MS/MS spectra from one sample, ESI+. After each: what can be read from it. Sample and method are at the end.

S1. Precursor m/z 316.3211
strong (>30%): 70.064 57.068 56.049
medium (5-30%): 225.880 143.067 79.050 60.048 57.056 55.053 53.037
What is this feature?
Tentative composition C19H42NO2+. Estimated probability 0.57. RT 2.4 min.
Assigned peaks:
  m/z 53.037 C4H5+
  m/z 55.053 C4H7+
  m/z 56.049 C3H6N+
  m/z 57.068 C4H9+
  m/z 70.064 C4H8N+

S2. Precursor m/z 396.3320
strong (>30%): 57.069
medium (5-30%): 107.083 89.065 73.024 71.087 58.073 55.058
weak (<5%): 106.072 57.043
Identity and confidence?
Likely formula C20H42O6 ([M+NH4]+, ion C20H46NO6+). A better scan would help confirm this. Estimated probability 0.71. RT 2.4 min.
Assigned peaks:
  m/z 57.069 C4H9+
  m/z 71.087 C5H11+
Structure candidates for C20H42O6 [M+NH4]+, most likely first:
  2-[2-[2-[2-(2-decoxyethoxy)ethoxy]ethoxy]ethoxy]ethanol, CCCCCCCCCCOCCOCCOCCOCCOCCO, p=27%
  2-[2-[12-[2-(2-hydroxyethoxy)ethoxy]dodecoxy]ethoxy]ethanol, OCCOCCOCCCCCCCCCCCCOCCOCCO, p=6%
  not listed, p=67%

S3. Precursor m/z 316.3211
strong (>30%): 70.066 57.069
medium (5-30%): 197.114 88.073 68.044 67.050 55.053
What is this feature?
[M+H]+ of C19H41NO2; a weak lead is 2-[2-hydroxyethyl(pentadecyl)amino]ethanol, CCCCCCCCCCCCCCCN(CCO)CCO or something close to it. Class: Organonitrogen compounds. Estimated probability 0.55. RT 2.4 min.
Assigned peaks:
  m/z 55.053 C4H7+
  m/z 57.069 C4H9+
  m/z 70.066 C4H8N+
Structure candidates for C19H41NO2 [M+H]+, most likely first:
  2-[2-hydroxyethyl(pentadecyl)amino]ethanol, CCCCCCCCCCCCCCCN(CCO)CCO, p=55%
  not listed, p=45%

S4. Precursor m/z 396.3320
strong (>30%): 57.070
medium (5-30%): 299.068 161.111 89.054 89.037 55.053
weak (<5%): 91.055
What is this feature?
Tentative composition C20H46NO6+. Estimated probability 0.68. RT 2.4 min.
Assigned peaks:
  m/z 55.053 C4H7+
  m/z 57.070 C4H9+
  m/z 89.037 C7H5+
  m/z 91.055 C7H7+
Structure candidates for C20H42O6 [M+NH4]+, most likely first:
  2-[2-[2-[2-(2-decoxyethoxy)ethoxy]ethoxy]ethoxy]ethanol, CCCCCCCCCCOCCOCCOCCOCCOCCO, p=16%
  CCCCC(CC)CCCOCCOCCOCCOCCOCCO, p=6%
  CCCCCCC(C)CCOCCOCCOCCOCCOCCO, p=4%
  not listed, p=74%

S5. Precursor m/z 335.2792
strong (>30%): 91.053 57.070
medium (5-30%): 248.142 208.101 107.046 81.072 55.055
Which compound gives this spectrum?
Likely formula C18H38O5 ([M+H]+, ion C18H39O5+). A better scan would help confirm this. Estimated probability 0.92. RT 2.4 min.
Assigned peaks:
  m/z 55.055 C4H7+
  m/z 57.070 C4H9+
  m/z 91.053 C7H7+
Structure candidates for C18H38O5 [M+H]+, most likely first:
  2-[2-[2-(2-decoxyethoxy)ethoxy]ethoxy]ethanol, CCCCCCCCCCOCCOCCOCCOCCO, p=42%
  2-[2-[2-[2-(3-methylnonoxy)ethoxy]ethoxy]ethoxy]ethanol, CCCCCCC(C)CCOCCOCCOCCOCCO, p=5%
  not listed, p=53%

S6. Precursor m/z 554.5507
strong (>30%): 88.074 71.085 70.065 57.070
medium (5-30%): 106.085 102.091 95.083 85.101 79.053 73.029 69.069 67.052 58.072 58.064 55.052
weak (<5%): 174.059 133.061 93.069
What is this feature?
Tentative composition C35H72NO3+. Estimated probability 0.88. RT 2.5 min.
Assigned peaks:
  m/z 57.070 C4H9+
  m/z 69.069 C5H9+
  m/z 71.085 C5H11+
  m/z 73.029 C3H5O2+
  m/z 79.053 C6H7+
  m/z 85.101 C6H13+
  m/z 93.069 C7H9+

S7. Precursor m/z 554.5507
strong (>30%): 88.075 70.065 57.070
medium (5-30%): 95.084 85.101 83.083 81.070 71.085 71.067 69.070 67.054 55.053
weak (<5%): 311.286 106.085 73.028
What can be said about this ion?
Tentative composition C35H72NO3+. Estimated probability 0.88. RT 2.5 min.
Assigned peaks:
  m/z 55.053 C4H7+
  m/z 57.070 C4H9+
  m/z 67.054 C5H7+
  m/z 69.070 C5H9+
  m/z 71.085 C5H11+
  m/z 73.028 C3H5O2+
  m/z 81.070 C6H9+
  m/z 85.101 C6H13+
  m/z 95.084 C7H11+

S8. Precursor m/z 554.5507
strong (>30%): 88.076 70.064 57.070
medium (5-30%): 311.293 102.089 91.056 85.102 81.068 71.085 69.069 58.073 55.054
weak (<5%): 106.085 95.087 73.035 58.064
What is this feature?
Tentative composition C35H72NO3+. Estimated probability 0.88. RT 2.5 min.
Assigned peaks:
  m/z 55.054 C4H7+
  m/z 57.070 C4H9+
  m/z 69.069 C5H9+
  m/z 71.085 C5H11+
  m/z 81.068 C6H9+
  m/z 85.102 C6H13+
  m/z 91.056 C7H7+
  m/z 95.087 C7H11+
  m/z 311.293 C20H39O2+

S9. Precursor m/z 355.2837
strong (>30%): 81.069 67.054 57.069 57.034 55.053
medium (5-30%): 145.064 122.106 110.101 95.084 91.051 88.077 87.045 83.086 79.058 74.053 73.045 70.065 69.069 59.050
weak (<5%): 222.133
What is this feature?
Low-mass fragments fit 88.077 C4H10NO+, 87.045 C4H7O2+, 83.086 C6H11+, 70.065 C4H8N+, 69.069 C5H9+, 59.050 C3H7O+, 57.069 C4H9+, 57.034 C3H5O+, 55.053 C4H7+. Often a marker: 70.065 (proline immonium); isomers are possible. RT 2.5 min.

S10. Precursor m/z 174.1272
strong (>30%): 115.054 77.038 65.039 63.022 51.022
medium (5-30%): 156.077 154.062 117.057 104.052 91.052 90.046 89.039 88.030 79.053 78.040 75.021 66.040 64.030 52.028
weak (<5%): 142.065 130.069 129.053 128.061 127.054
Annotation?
[M+H]+ of C12H15N; best candidate, uncertain: 2,2,4-Trimethyl-1,2-dihydroquinoline, CC1=CC(C)(C)Nc2ccccc21. Estimated probability 0.55. RT 2.5 min.
Assigned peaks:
  m/z 51.022 C4H3+
  m/z 63.022 C5H3+
  m/z 65.039 C5H5+
  m/z 77.038 C6H5+
  m/z 79.053 C6H7+
  m/z 89.039 C7H5+
  m/z 91.052 C7H7+
  m/z 115.054 C9H7+
Structure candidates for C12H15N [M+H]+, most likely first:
  2,2,4-Trimethyl-1,2-dihydroquinoline, CC1=CC(C)(C)Nc2ccccc21, p=55%
  not listed, p=45%

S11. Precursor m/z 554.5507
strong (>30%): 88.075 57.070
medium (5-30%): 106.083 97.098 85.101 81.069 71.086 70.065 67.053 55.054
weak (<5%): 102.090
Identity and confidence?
Tentative composition C35H72NO3+. Estimated probability 0.88. RT 2.6 min.
Assigned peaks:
  m/z 55.054 C4H7+
  m/z 57.070 C4H9+
  m/z 67.053 C5H7+
  m/z 71.086 C5H11+
  m/z 81.069 C6H9+
  m/z 85.101 C6H13+

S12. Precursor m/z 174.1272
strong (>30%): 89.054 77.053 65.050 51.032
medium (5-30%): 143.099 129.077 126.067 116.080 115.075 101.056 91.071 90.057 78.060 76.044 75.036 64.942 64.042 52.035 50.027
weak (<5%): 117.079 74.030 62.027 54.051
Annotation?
The ion is C12H16N+. A better scan would help confirm this. Some main peaks are unassigned, so the spectrum may be mixed. RT 2.6 min.

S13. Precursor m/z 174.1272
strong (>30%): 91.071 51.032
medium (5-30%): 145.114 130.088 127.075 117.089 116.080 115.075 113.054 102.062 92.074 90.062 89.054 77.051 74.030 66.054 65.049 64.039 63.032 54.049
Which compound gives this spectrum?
The ion is C12H16N+. A better scan would help confirm this. Some main peaks are unassigned, so the spectrum may be mixed. RT 2.6 min.

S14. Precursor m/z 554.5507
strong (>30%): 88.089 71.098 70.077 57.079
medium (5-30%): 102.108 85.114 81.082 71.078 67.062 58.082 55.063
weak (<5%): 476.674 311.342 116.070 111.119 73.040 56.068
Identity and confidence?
Tentative composition C35H72NO3+. A better scan would help confirm this. Some main peaks are unassigned, so the spectrum may be mixed. RT 2.6 min.

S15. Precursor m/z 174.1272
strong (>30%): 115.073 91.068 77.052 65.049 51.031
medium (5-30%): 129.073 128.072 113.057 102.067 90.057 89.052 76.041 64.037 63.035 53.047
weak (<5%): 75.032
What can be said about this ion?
The ion is C12H16N+. A better scan would help confirm this. Some main peaks are unassigned, so the spectrum may be mixed. RT 2.6 min.

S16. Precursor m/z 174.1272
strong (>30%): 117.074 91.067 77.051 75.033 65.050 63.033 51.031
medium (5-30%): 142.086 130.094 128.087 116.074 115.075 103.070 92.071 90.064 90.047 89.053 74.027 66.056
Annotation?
The ion is C12H16N+. A better scan would help confirm this. Some main peaks are unassigned, so the spectrum may be mixed. RT 2.6 min.

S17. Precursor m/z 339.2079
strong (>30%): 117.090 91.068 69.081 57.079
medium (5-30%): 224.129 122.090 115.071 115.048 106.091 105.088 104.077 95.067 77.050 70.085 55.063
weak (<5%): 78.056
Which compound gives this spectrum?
Tentative composition C21H27N2O2+. A better scan would help confirm this. Some main peaks are unassigned, so the spectrum may be mixed. RT 2.6 min.

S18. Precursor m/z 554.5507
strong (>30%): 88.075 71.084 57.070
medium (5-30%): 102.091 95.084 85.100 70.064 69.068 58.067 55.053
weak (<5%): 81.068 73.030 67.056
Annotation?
Tentative composition C35H72NO3+. Estimated probability 0.88. RT 2.6 min.
Assigned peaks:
  m/z 55.053 C4H7+
  m/z 57.070 C4H9+
  m/z 69.068 C5H9+
  m/z 71.084 C5H11+
  m/z 81.068 C6H9+
  m/z 85.100 C6H13+
  m/z 95.084 C7H11+

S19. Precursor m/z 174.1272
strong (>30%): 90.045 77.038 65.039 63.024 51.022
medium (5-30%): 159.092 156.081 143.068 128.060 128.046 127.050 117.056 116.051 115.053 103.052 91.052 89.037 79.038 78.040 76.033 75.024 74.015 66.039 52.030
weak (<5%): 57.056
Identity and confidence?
[M+H]+ of C12H15N; best candidate, uncertain: 2,2,4-Trimethyl-1,2-dihydroquinoline, CC1=CC(C)(C)Nc2ccccc21. Estimated probability 0.55. RT 2.7 min.
Assigned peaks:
  m/z 51.022 C4H3+
  m/z 63.024 C5H3+
  m/z 65.039 C5H5+
  m/z 77.038 C6H5+
  m/z 89.037 C7H5+
  m/z 91.052 C7H7+
  m/z 115.053 C9H7+
Structure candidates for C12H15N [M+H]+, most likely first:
  2,2,4-Trimethyl-1,2-dihydroquinoline, CC1=CC(C)(C)Nc2ccccc21, p=55%
  not listed, p=45%

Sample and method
Species: Antarctic bacteria
Instrument: Agilent QTOF
Study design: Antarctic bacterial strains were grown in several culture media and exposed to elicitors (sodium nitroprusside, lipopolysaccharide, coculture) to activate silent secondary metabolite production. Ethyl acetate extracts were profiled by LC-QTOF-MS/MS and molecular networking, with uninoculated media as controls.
Sample metadata: treatment: lipopolysaccharide (LPS); medium: ES
Study: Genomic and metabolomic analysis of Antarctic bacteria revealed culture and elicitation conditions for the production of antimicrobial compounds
Keywords: Metabolome, Antarctic, Bacteria
MassIVE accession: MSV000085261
